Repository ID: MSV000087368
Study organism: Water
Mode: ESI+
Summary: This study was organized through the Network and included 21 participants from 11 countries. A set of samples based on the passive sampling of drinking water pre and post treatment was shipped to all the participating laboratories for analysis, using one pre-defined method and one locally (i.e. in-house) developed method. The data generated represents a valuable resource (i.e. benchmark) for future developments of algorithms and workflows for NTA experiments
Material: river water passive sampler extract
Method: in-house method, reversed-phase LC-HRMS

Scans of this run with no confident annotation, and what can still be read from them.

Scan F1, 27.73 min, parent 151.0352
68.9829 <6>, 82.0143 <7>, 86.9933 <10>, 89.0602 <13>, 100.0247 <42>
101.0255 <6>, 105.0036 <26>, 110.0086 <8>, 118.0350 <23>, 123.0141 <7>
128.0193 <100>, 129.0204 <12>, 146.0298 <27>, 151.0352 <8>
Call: Likely magnesium adduct ion: MgC5H7N2O2+.

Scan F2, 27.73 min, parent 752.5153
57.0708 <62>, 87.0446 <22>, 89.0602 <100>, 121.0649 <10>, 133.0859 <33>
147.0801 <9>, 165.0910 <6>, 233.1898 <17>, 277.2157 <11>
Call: Peaks explained: 133.0859 C6H13O3+, 89.0602 C4H9O2+, 57.0708 C4H9+. Likely CC(C)(C)CC(C)(C)c1ccc(OCCOCCOCCOCCOCCOCCOCCOCCOCCOCCOCCOCCO)cc1 (C38H70O13, [M+NH4]+). Likely class: Benzene and substituted derivatives.
Structure candidates for C38H70O13 [M+NH4]+, most likely first: CC(C)(C)CC(C)(C)c1ccc(OCCOCCOCCOCCOCCOCCOCCOCCOCCOCCOCCOCCO)cc1 (0.75); CCCCCCCCc1ccc(OCCOCCOCCOCCOCCOCCOCCOCCOCCOCCOCCOCCO)cc1 (0.04); other (0.21)

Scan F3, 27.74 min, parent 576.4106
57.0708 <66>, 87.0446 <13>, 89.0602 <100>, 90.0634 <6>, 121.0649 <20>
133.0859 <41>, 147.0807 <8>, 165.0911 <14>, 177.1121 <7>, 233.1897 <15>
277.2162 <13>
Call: Likely Anapoe-X-114, CC(C)(C)CC(C)(C)c1ccc(OCCOCCOCCOCCOCCOCCOCCOCCO)cc1 (C30H54O9, [M+NH4]+). Likely class: Benzene and substituted derivatives.
Structure candidates for C30H54O9 [M+NH4]+, most likely first: Anapoe-X-114, CC(C)(C)CC(C)(C)c1ccc(OCCOCCOCCOCCOCCOCCOCCOCCO)cc1 (0.72); other (0.28)

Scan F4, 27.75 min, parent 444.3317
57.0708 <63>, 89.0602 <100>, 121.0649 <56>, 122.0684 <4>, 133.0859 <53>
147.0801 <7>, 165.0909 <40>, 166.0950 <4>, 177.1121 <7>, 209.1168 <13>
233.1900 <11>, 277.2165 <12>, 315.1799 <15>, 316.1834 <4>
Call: Likely CC(C)(C)CC(C)(C)c1ccc(OCCOCCOCCOCCOCCO)cc1 (C24H42O6, [M+NH4]+). Likely class: Benzene and substituted derivatives.
Structure candidates for C24H42O6 [M+NH4]+, most likely first: CC(C)(C)CC(C)(C)c1ccc(OCCOCCOCCOCCOCCO)cc1 (0.75); other (0.25)

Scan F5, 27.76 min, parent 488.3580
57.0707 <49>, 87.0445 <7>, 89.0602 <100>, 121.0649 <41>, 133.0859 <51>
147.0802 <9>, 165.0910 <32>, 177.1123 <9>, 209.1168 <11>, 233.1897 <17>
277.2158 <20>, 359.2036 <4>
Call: Likely CC(C)(C)CC(C)(C)c1ccc(OCCOCCOCCOCCOCCOCCO)cc1 (C26H46O7, [M+NH4]+). Likely class: Benzene and substituted derivatives.
Structure candidates for C26H46O7 [M+NH4]+, most likely first: CC(C)(C)CC(C)(C)c1ccc(OCCOCCOCCOCCOCCOCCO)cc1 (0.77); other (0.23)

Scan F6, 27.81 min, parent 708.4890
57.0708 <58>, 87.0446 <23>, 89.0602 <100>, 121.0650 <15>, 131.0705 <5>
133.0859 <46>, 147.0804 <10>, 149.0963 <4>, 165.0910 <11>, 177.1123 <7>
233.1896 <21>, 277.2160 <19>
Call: Fragment formulas: 133.0859 C6H13O3+, 89.0602 C4H9O2+, 87.0446 C4H7O2+, 57.0708 C4H9+. Likely Octoxynol-11, CC(C)(C)CC(C)(C)c1ccc(OCCOCCOCCOCCOCCOCCOCCOCCOCCOCCOCCO)cc1 (C36H66O12, [M+NH4]+). Likely class: Benzene and substituted derivatives.
Structure candidates for C36H66O12 [M+NH4]+, most likely first: Octoxynol-11, CC(C)(C)CC(C)(C)c1ccc(OCCOCCOCCOCCOCCOCCOCCOCCOCCOCCOCCO)cc1 (0.76); CCCCCCCCc1ccc(OCCOCCOCCOCCOCCOCCOCCOCCOCCOCCOCCO)cc1 (0.03); other (0.21)

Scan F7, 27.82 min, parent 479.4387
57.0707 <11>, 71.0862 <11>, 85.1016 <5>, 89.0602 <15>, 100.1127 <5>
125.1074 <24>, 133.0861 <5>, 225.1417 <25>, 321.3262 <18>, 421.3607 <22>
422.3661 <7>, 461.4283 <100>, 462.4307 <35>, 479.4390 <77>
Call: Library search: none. Formula: undetermined. Neutral losses: H2O to 461.4283. Fragments with one fitting formula: 133.0861 C6H13O3+, 125.1074 C7H13N2+, 85.1016 C6H13+.

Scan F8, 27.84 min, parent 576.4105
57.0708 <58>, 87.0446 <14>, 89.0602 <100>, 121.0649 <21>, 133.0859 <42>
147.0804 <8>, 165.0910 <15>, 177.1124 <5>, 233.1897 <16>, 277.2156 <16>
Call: Main product ions: 133.0859 C6H13O3+, 89.0602 C4H9O2+, 57.0708 C4H9+. [M+NH4]+ of C30H54O9; best candidate, uncertain: Anapoe-X-114, CC(C)(C)CC(C)(C)c1ccc(OCCOCCOCCOCCOCCOCCOCCOCCO)cc1.
Structure candidates for C30H54O9 [M+NH4]+, most likely first: Anapoe-X-114, CC(C)(C)CC(C)(C)c1ccc(OCCOCCOCCOCCOCCOCCOCCOCCO)cc1 (0.52); CCCCCCCCc1ccc(OCCOCCOCCOCCOCCOCCOCCOCCO)cc1 (0.11); other (0.37)

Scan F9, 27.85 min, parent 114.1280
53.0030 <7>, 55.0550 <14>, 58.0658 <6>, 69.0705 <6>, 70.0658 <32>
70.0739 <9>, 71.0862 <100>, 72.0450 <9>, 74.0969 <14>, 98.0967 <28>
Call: Tentative composition C7H16N+.

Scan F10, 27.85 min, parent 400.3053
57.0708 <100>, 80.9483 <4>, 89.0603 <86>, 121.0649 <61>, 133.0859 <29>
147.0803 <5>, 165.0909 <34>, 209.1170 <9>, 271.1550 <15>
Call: Likely Triton X-45(n=4), CC(C)(C)CC(C)(C)c1ccc(OCCOCCOCCOCCO)cc1 (C22H38O5, [M+NH4]+). Likely class: Benzene and substituted derivatives.
Structure candidates for C22H38O5 [M+NH4]+, most likely first: Triton X-45(n=4), CC(C)(C)CC(C)(C)c1ccc(OCCOCCOCCOCCO)cc1 (0.72); other (0.28)

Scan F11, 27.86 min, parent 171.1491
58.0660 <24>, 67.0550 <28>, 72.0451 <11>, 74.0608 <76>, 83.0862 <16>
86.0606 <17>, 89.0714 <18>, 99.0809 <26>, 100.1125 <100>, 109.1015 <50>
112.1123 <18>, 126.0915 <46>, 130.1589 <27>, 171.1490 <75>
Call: C9H19N2O+; most likely C9H18N2O as [M+H]+. No structure assigned.

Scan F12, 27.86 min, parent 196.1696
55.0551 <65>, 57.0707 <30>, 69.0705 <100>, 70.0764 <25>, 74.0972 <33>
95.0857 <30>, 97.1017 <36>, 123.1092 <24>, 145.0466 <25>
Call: Fragment formulas: 97.1017 C7H13+, 69.0705 C5H9+, 55.0551 C4H7+. Tentatively 11-isocyanatoundec-1-ene, C=CCCCCCCCCCN=C=O or a related isomer (C12H21NO, [M+H]+).
Structure candidates for C12H21NO [M+H]+, most likely first: 11-isocyanatoundec-1-ene, C=CCCCCCCCCCN=C=O (0.54); undecanoyl cyanide, CCCCCCCCCCC(=O)C#N (0.03); other (0.43)

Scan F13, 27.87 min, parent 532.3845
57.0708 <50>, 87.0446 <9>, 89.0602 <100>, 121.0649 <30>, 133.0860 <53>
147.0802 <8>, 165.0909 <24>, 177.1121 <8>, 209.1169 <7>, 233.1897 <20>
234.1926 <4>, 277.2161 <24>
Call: Likely CC(C)(C)CC(C)(C)c1ccc(OCCOCCOCCOCCOCCOCCOCCO)cc1 (C28H50O8, [M+NH4]+). Likely class: Benzene and substituted derivatives.
Structure candidates for C28H50O8 [M+NH4]+, most likely first: CC(C)(C)CC(C)(C)c1ccc(OCCOCCOCCOCCOCCOCCOCCO)cc1 (0.78); other (0.22)

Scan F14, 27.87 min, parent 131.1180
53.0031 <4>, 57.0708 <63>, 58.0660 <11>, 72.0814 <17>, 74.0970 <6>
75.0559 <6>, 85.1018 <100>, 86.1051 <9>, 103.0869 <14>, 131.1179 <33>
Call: Assigned ions: 103.0869 C4H11N2O+, 72.0814 C4H10N+, 57.0708 C4H9+. C6H15N2O+; most likely C6H14N2O as [M+H]+. No structure assigned.
Structure candidates for C6H14N2O [M+H]+, most likely first: N-butyl-N-ethylnitrous amide, CCCCN(CC)N=O (0.31); other (0.69)

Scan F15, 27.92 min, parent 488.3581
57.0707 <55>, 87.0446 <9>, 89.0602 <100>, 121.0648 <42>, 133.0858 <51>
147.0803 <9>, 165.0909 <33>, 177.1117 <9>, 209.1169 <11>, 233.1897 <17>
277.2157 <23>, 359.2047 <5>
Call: Peaks explained: 233.1897 C16H25O+, 209.1169 C12H17O3+, 165.0909 C10H13O2+, 147.0803 C10H11O+, 121.0648 C8H9O+, 57.0707 C4H9+. Likely CC(C)(C)CC(C)(C)c1ccc(OCCOCCOCCOCCOCCOCCO)cc1 (C26H46O7, [M+NH4]+). Likely class: Benzene and substituted derivatives.
Structure candidates for C26H46O7 [M+NH4]+, most likely first: CC(C)(C)CC(C)(C)c1ccc(OCCOCCOCCOCCOCCOCCO)cc1 (0.77); other (0.23)

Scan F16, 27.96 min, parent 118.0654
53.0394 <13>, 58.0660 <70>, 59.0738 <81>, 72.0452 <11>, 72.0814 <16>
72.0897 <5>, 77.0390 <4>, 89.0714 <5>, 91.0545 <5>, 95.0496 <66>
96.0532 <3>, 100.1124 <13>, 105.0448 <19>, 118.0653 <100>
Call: Composition C8H8N+; not identified further.

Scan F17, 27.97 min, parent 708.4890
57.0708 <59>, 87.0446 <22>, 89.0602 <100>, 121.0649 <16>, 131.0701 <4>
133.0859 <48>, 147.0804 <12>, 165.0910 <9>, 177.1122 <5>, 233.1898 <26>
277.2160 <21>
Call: Likely Octoxynol-11, CC(C)(C)CC(C)(C)c1ccc(OCCOCCOCCOCCOCCOCCOCCOCCOCCOCCOCCO)cc1 (C36H66O12, [M+NH4]+). Likely class: Benzene and substituted derivatives.
Structure candidates for C36H66O12 [M+NH4]+, most likely first: Octoxynol-11, CC(C)(C)CC(C)(C)c1ccc(OCCOCCOCCOCCOCCOCCOCCOCCOCCOCCOCCO)cc1 (0.76); CCCCCCCCc1ccc(OCCOCCOCCOCCOCCOCCOCCOCCOCCOCCOCCO)cc1 (0.03); other (0.21)

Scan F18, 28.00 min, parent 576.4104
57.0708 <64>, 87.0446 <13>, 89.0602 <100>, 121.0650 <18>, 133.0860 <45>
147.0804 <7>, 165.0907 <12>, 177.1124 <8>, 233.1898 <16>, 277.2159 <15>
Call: Fragment formulas: 277.2159 C18H29O2+, 233.1898 C16H25O+, 133.0860 C6H13O3+, 121.0650 C8H9O+, 89.0602 C4H9O2+, 57.0708 C4H9+. [M+NH4]+ of C30H54O9; best candidate, uncertain: Anapoe-X-114, CC(C)(C)CC(C)(C)c1ccc(OCCOCCOCCOCCOCCOCCOCCOCCO)cc1.
Structure candidates for C30H54O9 [M+NH4]+, most likely first: Anapoe-X-114, CC(C)(C)CC(C)(C)c1ccc(OCCOCCOCCOCCOCCOCCOCCOCCO)cc1 (0.52); CCCCCCCCc1ccc(OCCOCCOCCOCCOCCOCCOCCOCCO)cc1 (0.11); other (0.37)

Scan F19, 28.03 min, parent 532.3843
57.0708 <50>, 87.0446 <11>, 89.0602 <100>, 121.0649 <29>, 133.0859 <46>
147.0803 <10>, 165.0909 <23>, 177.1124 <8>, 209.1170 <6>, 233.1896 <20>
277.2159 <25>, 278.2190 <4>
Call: Likely CC(C)(C)CC(C)(C)c1ccc(OCCOCCOCCOCCOCCOCCOCCO)cc1 (C28H50O8, [M+NH4]+). Likely class: Benzene and substituted derivatives.
Structure candidates for C28H50O8 [M+NH4]+, most likely first: CC(C)(C)CC(C)(C)c1ccc(OCCOCCOCCOCCOCCOCCOCCO)cc1 (0.78); other (0.22)

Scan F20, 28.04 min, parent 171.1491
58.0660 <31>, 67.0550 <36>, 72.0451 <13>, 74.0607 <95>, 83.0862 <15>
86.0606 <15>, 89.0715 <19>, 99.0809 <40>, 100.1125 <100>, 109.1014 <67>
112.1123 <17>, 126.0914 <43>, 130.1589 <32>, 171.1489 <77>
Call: C9H19N2O+; most likely C9H18N2O as [M+H]+. No structure assigned.

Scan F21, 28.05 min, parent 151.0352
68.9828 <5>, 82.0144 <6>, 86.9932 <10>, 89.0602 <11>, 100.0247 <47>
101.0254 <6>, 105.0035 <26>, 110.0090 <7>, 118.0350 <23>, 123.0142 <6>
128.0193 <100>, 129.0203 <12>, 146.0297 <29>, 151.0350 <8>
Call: Likely magnesium adduct ion: MgC5H7N2O2+.

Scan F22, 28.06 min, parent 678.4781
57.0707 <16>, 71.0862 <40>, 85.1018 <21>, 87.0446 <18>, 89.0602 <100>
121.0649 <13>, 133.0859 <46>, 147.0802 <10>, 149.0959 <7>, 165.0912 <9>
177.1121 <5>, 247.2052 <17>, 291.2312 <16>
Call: Main product ions: 247.2052 C17H27O+, 133.0859 C6H13O3+, 89.0602 C4H9O2+, 87.0446 C4H7O2+, 85.1018 C6H13+, 71.0862 C5H11+. Tentatively CC(C)CCCCCCc1ccc(OCCOCCOCCOCCOCCOCCOCCOCCOCCOCCO)cc1 or a related isomer (C35H64O11, [M+NH4]+). Likely class: Phenol ethers.
Structure candidates for C35H64O11 [M+NH4]+, most likely first: CCCCCCCCCc1ccc(OCCOCCOCCOCCOCCOCCOCCOCCOCCOCCO)cc1 (0.29); CCCCCCC(C)(C)c1ccc(OCCOCCOCCOCCOCCOCCOCCOCCOCCOCCO)cc1 (0.14); CC(C)C(C)CC(C)(C)c1ccc(OCCOCCOCCOCCOCCOCCOCCOCCOCCOCCO)cc1 (0.06); CC(C)CCCCCCc1ccc(OCCOCCOCCOCCOCCOCCOCCOCCOCCOCCO)cc1 (0.03); other (0.48)

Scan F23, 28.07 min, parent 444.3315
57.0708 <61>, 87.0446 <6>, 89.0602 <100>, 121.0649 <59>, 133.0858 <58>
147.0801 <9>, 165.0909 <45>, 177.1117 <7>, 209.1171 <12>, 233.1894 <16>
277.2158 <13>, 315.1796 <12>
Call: Likely CC(C)(C)CC(C)(C)c1ccc(OCCOCCOCCOCCOCCO)cc1 (C24H42O6, [M+NH4]+). Likely class: Benzene and substituted derivatives.
Structure candidates for C24H42O6 [M+NH4]+, most likely first: CC(C)(C)CC(C)(C)c1ccc(OCCOCCOCCOCCOCCO)cc1 (0.75); other (0.25)

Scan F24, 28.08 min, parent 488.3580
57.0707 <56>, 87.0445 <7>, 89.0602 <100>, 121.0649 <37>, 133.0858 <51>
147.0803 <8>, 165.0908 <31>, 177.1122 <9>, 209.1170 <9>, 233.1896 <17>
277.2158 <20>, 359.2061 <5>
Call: Likely CC(C)(C)CC(C)(C)c1ccc(OCCOCCOCCOCCOCCOCCO)cc1 (C26H46O7, [M+NH4]+). Likely class: Benzene and substituted derivatives.
Structure candidates for C26H46O7 [M+NH4]+, most likely first: CC(C)(C)CC(C)(C)c1ccc(OCCOCCOCCOCCOCCOCCO)cc1 (0.77); other (0.23)

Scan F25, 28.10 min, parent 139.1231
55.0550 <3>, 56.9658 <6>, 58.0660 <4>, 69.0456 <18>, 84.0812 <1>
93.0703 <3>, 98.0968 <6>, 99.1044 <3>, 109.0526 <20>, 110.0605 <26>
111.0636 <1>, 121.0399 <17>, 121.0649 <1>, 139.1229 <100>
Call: Tentative composition C8H15N2+. The call may need more than this one scan.

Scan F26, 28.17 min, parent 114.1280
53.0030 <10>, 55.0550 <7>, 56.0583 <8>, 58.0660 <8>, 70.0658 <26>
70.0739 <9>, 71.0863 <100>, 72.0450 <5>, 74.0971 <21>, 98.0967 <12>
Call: Tentative composition C7H16N+.

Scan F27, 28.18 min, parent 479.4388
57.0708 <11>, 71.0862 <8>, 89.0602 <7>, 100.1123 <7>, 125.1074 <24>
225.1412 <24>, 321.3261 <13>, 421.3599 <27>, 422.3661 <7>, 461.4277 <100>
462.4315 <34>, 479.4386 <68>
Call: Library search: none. Formula: undetermined. Neutral losses: H2O to 461.4277. Fragments with one fitting formula: 125.1074 C7H13N2+, 100.1123 C6H14N+.

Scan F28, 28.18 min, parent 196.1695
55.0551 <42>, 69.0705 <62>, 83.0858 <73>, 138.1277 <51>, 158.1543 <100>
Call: C12H22NO+; most likely C12H21NO as [M+H]+. No structure assigned.

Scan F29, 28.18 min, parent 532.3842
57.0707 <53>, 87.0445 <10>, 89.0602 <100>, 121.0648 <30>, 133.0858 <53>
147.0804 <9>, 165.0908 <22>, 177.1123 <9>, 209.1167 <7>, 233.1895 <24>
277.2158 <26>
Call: Peaks explained: 277.2158 C18H29O2+, 233.1895 C16H25O+, 165.0908 C10H13O2+, 121.0648 C8H9O+, 87.0445 C4H7O2+, 57.0707 C4H9+. Likely CC(C)(C)CC(C)(C)c1ccc(OCCOCCOCCOCCOCCOCCOCCO)cc1 (C28H50O8, [M+NH4]+). Likely class: Benzene and substituted derivatives.
Structure candidates for C28H50O8 [M+NH4]+, most likely first: CC(C)(C)CC(C)(C)c1ccc(OCCOCCOCCOCCOCCOCCOCCO)cc1 (0.78); other (0.22)
